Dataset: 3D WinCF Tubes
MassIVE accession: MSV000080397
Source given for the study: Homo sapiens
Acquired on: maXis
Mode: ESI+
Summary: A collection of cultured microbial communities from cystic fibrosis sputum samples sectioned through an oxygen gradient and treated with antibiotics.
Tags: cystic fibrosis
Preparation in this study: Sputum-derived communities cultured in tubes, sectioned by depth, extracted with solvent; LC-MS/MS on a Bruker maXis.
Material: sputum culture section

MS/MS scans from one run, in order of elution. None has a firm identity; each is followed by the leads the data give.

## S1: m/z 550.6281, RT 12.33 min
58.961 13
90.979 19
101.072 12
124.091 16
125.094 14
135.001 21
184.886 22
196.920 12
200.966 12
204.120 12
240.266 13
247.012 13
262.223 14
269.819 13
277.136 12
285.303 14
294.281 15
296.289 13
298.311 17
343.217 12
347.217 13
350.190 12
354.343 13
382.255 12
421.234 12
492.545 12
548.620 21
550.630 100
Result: Tentative composition C38H80N+. Much of the strong signal is not assigned to this ion.

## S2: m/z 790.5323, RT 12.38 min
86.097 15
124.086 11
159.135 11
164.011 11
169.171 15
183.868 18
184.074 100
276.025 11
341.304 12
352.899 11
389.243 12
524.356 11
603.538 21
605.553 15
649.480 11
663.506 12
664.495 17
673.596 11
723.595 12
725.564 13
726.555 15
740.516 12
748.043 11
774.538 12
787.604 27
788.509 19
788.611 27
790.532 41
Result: Tentative composition C45H77NO8P+. This scan alone may not settle the call.
Peaks:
- 86.097 = C5H12N+
- 276.025 = C9H11NO7P+
- 341.304 = C21H41O3+
- 389.243 = C20H38O5P+
- 605.553 = C39H73O4+ (loss of C6H4NO4P)
- 663.506 = C40H72O5P+ (loss of C5H5NO3)
- 740.516 = C41H75NO8P+ (loss of C4H2)
- 790.532 = C45H77NO8P+ (precursor)

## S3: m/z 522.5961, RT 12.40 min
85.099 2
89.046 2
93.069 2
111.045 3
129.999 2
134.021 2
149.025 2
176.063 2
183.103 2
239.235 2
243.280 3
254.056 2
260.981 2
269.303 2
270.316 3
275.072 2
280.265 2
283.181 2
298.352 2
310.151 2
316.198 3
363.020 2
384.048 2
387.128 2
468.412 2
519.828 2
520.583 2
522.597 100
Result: Tentative composition C36H76N+.

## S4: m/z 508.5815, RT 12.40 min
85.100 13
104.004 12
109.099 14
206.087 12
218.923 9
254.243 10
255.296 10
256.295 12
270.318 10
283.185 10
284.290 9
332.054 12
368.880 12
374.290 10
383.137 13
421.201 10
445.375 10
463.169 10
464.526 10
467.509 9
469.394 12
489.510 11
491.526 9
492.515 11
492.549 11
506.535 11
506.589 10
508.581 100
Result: Tentative composition C35H74N+. This scan alone may not settle the call. Much of the strong signal is not assigned to this ion.

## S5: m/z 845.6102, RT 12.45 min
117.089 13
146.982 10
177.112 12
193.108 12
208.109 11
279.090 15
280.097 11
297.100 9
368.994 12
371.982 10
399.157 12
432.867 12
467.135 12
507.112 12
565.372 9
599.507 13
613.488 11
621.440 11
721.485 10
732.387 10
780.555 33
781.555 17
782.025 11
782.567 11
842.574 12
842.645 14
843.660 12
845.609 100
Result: Tentative composition C48H86NaO10+. Another ion of the same compound would help confirm this.

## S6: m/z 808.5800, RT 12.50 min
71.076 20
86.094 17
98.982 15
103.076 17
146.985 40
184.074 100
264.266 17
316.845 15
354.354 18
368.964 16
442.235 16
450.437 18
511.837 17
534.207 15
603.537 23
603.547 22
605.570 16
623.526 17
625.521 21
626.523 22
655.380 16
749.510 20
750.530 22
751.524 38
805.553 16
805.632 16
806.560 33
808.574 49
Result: A weak lead: PC 38:5, C46H82NO8P, [M+H]+. This scan alone may not settle the call.
Peaks:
- 103.076 = C5H11O2+
- 146.985 = C4H4O4P+
- 264.266 = C18H34N+
- 603.537 = C39H71O4+
- 625.521 = C41H69O4+ (loss of C5H14NO4P)
- 749.510 = C43H74O8P+ (loss of C3H9N)
- 751.524 = C43H76O8P+ (loss of C3H7N)
- 808.574 = C46H83NO8P+ (precursor)

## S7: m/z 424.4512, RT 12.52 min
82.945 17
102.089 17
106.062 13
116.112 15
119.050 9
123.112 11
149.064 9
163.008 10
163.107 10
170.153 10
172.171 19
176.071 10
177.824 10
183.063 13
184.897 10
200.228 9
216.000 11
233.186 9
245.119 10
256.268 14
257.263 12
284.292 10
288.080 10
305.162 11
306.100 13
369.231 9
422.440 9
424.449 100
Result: Tentative composition C28H58NO+. This scan alone may not settle the call. Much of the strong signal is not assigned to this ion.

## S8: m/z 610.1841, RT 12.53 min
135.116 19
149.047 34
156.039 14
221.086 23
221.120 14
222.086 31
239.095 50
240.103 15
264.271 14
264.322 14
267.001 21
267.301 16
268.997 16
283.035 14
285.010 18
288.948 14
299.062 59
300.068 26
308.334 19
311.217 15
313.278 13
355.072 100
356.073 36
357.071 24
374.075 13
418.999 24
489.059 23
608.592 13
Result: Likely siloxane background ion. This scan alone may not settle the call.

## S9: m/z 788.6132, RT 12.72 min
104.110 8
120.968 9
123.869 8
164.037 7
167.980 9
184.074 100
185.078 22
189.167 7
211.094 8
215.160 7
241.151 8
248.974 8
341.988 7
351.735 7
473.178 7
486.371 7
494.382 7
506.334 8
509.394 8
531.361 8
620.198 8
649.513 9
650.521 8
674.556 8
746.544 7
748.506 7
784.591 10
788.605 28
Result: Ion C44H87NO8P+, likely [M+H]+ of C44H86NO8P; structure open. Class: Glycerophospholipids.
Peaks:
- 120.968 = C2H2O4P+
- 211.094 = C11H15O4+
- 486.371 = C27H53NO4P+
- 494.382 = C29H52NO5+
- 509.394 = C27H58O6P+
- 649.513 = C36H74O7P+ (loss of C8H13NO)

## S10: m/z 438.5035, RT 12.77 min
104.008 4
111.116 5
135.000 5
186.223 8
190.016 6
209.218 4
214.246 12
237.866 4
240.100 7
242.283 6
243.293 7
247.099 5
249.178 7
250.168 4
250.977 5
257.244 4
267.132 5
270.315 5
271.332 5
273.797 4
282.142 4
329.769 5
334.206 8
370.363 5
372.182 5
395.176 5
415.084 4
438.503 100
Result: Tentative composition C30H64N+. This scan alone may not settle the call.

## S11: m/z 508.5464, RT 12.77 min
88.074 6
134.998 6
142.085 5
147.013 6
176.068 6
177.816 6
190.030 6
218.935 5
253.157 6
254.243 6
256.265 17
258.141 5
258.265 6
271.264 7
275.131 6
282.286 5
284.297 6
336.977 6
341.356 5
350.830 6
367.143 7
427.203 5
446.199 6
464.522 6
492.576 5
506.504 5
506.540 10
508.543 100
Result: Tentative composition C34H70NO+. This scan alone may not settle the call.

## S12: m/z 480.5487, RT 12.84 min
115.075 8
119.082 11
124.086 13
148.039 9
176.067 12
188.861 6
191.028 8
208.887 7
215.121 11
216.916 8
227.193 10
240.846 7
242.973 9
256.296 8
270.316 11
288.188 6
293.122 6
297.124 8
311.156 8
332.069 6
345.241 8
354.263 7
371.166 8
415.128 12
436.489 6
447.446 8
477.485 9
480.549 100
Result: Tentative composition C33H70N+. This scan alone may not settle the call.

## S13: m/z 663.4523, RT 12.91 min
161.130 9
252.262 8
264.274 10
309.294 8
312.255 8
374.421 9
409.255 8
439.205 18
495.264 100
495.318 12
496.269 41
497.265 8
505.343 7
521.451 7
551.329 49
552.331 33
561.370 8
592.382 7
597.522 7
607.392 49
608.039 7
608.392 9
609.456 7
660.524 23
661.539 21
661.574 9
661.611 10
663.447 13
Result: Ion C42H64O4P+, likely [M+H]+ of C42H63O4P; structure open. Class: Organic phosphoric acids and derivatives.
Peaks:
- 439.205 = C26H32O4P+
- 495.264 = C30H40O4P+ (loss of C12H24)
- 505.343 = C30H50O4P+ (loss of C12H14)
- 551.329 = C34H48O4P+ (loss of C8H16)
- 607.392 = C38H56O4P+ (loss of C4H8)
- 663.447 = C42H64O4P+ (precursor)
Ranked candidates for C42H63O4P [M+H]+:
- Tris(2,4-di-tert-butylphenyl)phosphate, CC(C)(C)c1ccc(OP(=O)(Oc2ccc(C(C)(C)C)cc2C(C)(C)C)Oc2ccc(C(C)(C)C)cc2C(C)(C)C)c(C(C)(C)C)c1: 34%
- tris(2,6-ditert-butylphenyl) phosphate, CC(C)(C)c1cccc(C(C)(C)C)c1OP(=O)(Oc1c(C(C)(C)C)cccc1C(C)(C)C)Oc1c(C(C)(C)C)cccc1C(C)(C)C: 6%
- tris(2,3-ditert-butylphenyl) phosphate, CC(C)(C)c1cccc(OP(=O)(Oc2cccc(C(C)(C)C)c2C(C)(C)C)Oc2cccc(C(C)(C)C)c2C(C)(C)C)c1C(C)(C)C: 4%
- tris(2,5-ditert-butylphenyl) phosphate, CC(C)(C)c1ccc(C(C)(C)C)c(OP(=O)(Oc2cc(C(C)(C)C)ccc2C(C)(C)C)Oc2cc(C(C)(C)C)ccc2C(C)(C)C)c1: 3%
- other: 53%

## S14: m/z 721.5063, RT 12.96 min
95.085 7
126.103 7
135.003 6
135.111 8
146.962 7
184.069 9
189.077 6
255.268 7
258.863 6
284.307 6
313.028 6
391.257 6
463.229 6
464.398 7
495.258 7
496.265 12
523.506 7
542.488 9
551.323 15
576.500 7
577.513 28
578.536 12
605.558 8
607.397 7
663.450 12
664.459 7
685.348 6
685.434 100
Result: Tentative composition C44H70N2O4P+. Another ion of the same compound would help confirm this. Much of the strong signal is not assigned to this ion.

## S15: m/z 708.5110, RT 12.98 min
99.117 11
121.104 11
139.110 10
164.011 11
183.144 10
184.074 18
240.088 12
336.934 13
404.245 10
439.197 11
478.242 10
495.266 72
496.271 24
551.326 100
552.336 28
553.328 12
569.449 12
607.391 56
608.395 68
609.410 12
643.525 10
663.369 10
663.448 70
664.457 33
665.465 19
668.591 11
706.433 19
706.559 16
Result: Neutral losses: C2H7N to 663.448. Fragments with one fitting formula: 99.117 C7H15+.

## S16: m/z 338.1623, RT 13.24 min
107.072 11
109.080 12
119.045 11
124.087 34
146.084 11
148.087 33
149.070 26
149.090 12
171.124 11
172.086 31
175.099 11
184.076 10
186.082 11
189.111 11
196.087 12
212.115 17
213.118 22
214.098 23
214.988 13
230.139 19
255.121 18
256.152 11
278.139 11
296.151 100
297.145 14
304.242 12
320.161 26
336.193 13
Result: Neutral losses: C2H2O to 296.151, C2H4O2 to 278.139.

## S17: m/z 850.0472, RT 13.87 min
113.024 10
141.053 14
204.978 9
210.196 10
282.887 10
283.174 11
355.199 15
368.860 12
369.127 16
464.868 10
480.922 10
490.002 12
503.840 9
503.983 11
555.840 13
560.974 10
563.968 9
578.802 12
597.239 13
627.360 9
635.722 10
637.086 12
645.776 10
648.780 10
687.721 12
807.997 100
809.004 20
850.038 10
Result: Neutral losses: C3H6 to 807.997. Fragments with one fitting formula: 113.024 C5H5O3+.
